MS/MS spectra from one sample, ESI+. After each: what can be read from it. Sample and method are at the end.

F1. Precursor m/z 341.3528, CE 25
strong (>30%): 341.354 [precursor] 324.327 [C21H42NO+ (loss of NH3)]
medium (5-30%): 313.358 296.332 [C20H42N+ (loss of CH3NO)] 270.314
weak (<5%): 212.203 95.086 [C7H11+] 80.949
Call: C21H45N2O+; most likely C21H44N2O as [M+H]+. No structure assigned. Estimated probability 0.82. It comes off at 2.4 min.
Possible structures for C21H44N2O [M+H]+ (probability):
- 12% CCCCCCCCCCCCCCCCCCNC(=O)C(C)N (in silico)
- 8% 3-amino-N-octadecylpropanamide, CCCCCCCCCCCCCCCCCCNC(=O)CCN
- 80% none of these

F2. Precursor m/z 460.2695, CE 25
strong (>30%): 119.086 [C9H11+]
medium (5-30%): 266.600 199.438 135.080 [C9H11O+] 129.054 97.486 97.479 90.818
Call: Best ion formula, uncertain: C26H38NO6+. A better scan would help confirm this. Estimated probability 0.78. It comes off at 2.4 min.

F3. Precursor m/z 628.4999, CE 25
strong (>30%): 133.086 [C6H13O3+] 89.060 [C4H9O2+]
medium (5-30%): 603.035 448.198 288.921 285.865 177.112 [C8H17O4+] 117.091 [C6H13O2+] 97.102 [C7H13+] 85.102 [C6H13+]
Call: Tentatively CCCCCCCCCCCCCCOCCOCCOCCOCCOCCOCCOCCOCCOCCO or a related isomer (C32H66O10, [M+NH4]+). Class: Organooxygen compounds. Estimated probability 0.67. It comes off at 2.4 min.
Possible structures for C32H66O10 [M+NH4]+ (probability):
- 67% CCCCCCCCCCCCCCOCCOCCOCCOCCOCCOCCOCCOCCOCCO
- 33% none of these

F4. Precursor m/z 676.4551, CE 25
strong (>30%): 184.073 [C5H15NO4P+]
medium (5-30%): 580.836 115.516 115.205 97.483 97.384 95.806
Call: Best ion formula, uncertain: C35H67NO9P+. A better scan would help confirm this. Estimated probability 0.79. It comes off at 2.4 min.

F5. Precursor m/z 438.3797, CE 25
strong (>30%): 266.284 239.149 [C10H23O6+] 213.930 202.147 133.086 89.060
Call: C23H52NO6+; most likely C23H48O6 as [M+NH4]+. No structure assigned. Estimated probability 0.83. It comes off at 2.5 min.
Possible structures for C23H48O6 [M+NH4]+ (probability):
- 12% CCCCCCCCCCCC(C)OCCOCCOCCOCCOCCO (in silico)
- 11% 2-[2-[2-[2-(2-tridecoxyethoxy)ethoxy]ethoxy]ethoxy]ethanol, CCCCCCCCCCCCCOCCOCCOCCOCCOCCO
- 77% none of these

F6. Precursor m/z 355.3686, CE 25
strong (>30%): 355.369 [precursor] 86.061 [C4H8NO+]
medium (5-30%): 338.342
weak (<5%): 270.315
Call: C22H47N2O+; most likely C22H46N2O as [M+H]+. No structure assigned. Estimated probability 0.75. It comes off at 2.5 min.
Possible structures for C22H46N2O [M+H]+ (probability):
- 19% CCCCCCCCCCCCCCCCCCNCCCC(N)=O (in silico)
- 13% 4-amino-N-octadecylbutanamide, CCCCCCCCCCCCCCCCCCNC(=O)CCCN
- 68% none of these

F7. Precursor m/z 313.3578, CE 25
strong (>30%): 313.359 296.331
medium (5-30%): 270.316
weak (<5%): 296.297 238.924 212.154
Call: The ion is C20H45N2+. It comes off at 2.5 min.

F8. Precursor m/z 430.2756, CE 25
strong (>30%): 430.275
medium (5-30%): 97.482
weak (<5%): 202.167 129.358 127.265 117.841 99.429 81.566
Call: The ion is C24H41NNaO2S+. This ion alone may not settle the call. It comes off at 2.5 min.

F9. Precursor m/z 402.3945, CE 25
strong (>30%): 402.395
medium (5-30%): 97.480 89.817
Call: Best ion formula, uncertain: C24H52NO3+. A better scan would help confirm this. It comes off at 2.5 min.

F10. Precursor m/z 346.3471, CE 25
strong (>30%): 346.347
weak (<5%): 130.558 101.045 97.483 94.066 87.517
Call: Best ion formula, uncertain: C24H44N+. A better scan would help confirm this. It comes off at 2.5 min.

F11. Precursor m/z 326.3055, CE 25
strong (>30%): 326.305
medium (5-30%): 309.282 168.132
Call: The ion is C20H40NO2+. A better scan would help confirm this. It comes off at 2.5 min.

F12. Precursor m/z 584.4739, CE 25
strong (>30%): 177.112 [C8H17O4+] 133.086 [C6H13O3+] 89.060 [C4H9O2+]
medium (5-30%): 561.073 535.126 266.968 195.017 182.140 106.904 93.061
Call: C30H66NO9+; most likely C30H62O9 as [M+NH4]+. No structure assigned. A better scan would help confirm this. Estimated probability 0.75. It comes off at 2.5 min.
Possible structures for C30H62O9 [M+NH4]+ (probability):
- 28% CCCCCCCCCCCCCCOCCOCCOCCOCCOCCOCCOCCOCCO
- 72% none of these

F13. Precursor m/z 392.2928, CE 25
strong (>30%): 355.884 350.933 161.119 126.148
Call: The ion is C22H43KNO2+. This ion alone may not settle the call. Some main peaks are unassigned, so the spectrum may be mixed. It comes off at 2.5 min.

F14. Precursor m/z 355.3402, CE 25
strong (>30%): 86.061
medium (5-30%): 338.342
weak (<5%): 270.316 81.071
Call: The ion is C22H44NO2+. What was isolated is the M+1 isotope of that ion. Estimated probability 0.98. The spectrum may be mixed. It comes off at 2.5 min.

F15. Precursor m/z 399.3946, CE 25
strong (>30%): 399.396 [precursor] 130.086 [C6H12NO2+]
medium (5-30%): 249.061 185.883 160.981 137.025 98.061 [C5H8NO+] 86.969 84.941
Call: The ion is C24H51N2O2+. A better scan would help confirm this. Estimated probability 0.95. It comes off at 2.5 min.

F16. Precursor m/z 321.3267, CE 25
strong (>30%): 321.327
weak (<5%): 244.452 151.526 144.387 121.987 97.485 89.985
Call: Best ion formula, uncertain: C21H41N2+. A better scan would help confirm this. It comes off at 2.5 min.

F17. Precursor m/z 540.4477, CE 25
strong (>30%): 133.086 89.060
medium (5-30%): 348.046 316.376 187.236 151.055 85.102 [C6H13+]
Call: Tentatively CCCCCCCCCCCCCCOCCOCCOCCOCCOCCOCCOCCO or a related isomer (C28H58O8, [M+NH4]+). Estimated probability 0.51. It comes off at 2.6 min.
Possible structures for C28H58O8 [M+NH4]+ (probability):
- 51% CCCCCCCCCCCCCCOCCOCCOCCOCCOCCOCCOCCO
- 49% none of these

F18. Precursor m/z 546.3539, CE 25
strong (>30%): 487.279 104.107 [C5H14NO+]
medium (5-30%): 546.352 [precursor] 146.982 [C2H5NaO4P+] 86.097 [C5H12N+]
weak (<5%): 324.053 163.832
Call: Tentatively the lipid LPC 18:0 (C26H54NO7P, [M+Na]+). Estimated probability 0.62. It comes off at 2.6 min.

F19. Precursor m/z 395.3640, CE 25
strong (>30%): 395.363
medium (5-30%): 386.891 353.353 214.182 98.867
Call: Best ion formula, uncertain: C24H47N2O2+. This ion alone may not settle the call. It comes off at 2.6 min.

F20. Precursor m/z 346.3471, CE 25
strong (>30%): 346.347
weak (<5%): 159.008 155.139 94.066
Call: Best ion formula, uncertain: C24H44N+. It comes off at 2.6 min.

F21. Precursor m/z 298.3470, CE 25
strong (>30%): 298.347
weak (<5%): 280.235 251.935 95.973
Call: Best ion formula, uncertain: C20H44N+. It comes off at 2.6 min.

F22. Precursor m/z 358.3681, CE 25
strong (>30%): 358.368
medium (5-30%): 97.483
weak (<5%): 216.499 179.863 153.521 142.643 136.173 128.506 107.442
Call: The ion is C22H48NO2+. A better scan would help confirm this. It comes off at 2.6 min.

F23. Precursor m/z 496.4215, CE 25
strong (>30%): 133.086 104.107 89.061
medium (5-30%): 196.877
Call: The ion is C26H58NO7+. A better scan would help confirm this. Estimated probability 0.97. It comes off at 2.6 min.

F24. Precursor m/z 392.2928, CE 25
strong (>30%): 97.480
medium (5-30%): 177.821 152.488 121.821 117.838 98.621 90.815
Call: The ion is C22H43KNO2+. This ion alone may not settle the call. Some main peaks are unassigned, so the spectrum may be mixed. It comes off at 2.7 min.

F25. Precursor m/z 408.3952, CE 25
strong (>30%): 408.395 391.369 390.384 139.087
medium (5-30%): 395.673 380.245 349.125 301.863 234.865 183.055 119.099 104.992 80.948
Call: Losses from the precursor: NH3 to 391.369. By mass alone: 139.087 C7H11N2O+. It comes off at 2.7 min.

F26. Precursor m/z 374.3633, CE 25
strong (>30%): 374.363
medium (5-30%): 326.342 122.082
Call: Best ion formula, uncertain: C22H48NO3+. A better scan would help confirm this. It comes off at 2.7 min.

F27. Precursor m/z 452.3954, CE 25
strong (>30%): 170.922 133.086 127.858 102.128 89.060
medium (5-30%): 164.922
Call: Best ion formula, uncertain: C24H54NO6+. A better scan would help confirm this. Estimated probability 0.83. It comes off at 2.7 min.

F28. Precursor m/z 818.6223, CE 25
strong (>30%): 580.778 133.086 [C6H13O3+] 89.060 [C4H9O2+]
medium (5-30%): 277.802 184.072 85.102 [C6H13+]
Call: C41H88NO14+; most likely C41H84O14 as [M+NH4]+. No structure assigned. A better scan would help confirm this. Estimated probability 0.78. It comes off at 2.8 min.
Possible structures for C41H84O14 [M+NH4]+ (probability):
- 36% CCCCCCCCCCCCCCCOCCOCCOCCOCCOCCOCCOCCOCCOCCOCCOCCOCCOCCO
- 64% none of these

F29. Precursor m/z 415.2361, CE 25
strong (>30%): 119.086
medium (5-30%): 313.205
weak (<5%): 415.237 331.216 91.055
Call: Tentative formulas, best first: C20H36N2O5P+ (score 0.08, explains 85%). By mass alone: 119.086 C9H11+. The spectrum may be mixed. It comes off at 2.8 min.

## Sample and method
Organism or sample type: Homo sapiens
Instrument: Thermo Q Exactive Orbitrap
Method: positive ion mode
Medium: DMEM with 10% fetal bovine serum
Extract: methanol-chloroform lipid extraction
Genotype: STBD1 knockdown (shSTBD1)
Strain: RCC4
Material: renal cancer cells
Project: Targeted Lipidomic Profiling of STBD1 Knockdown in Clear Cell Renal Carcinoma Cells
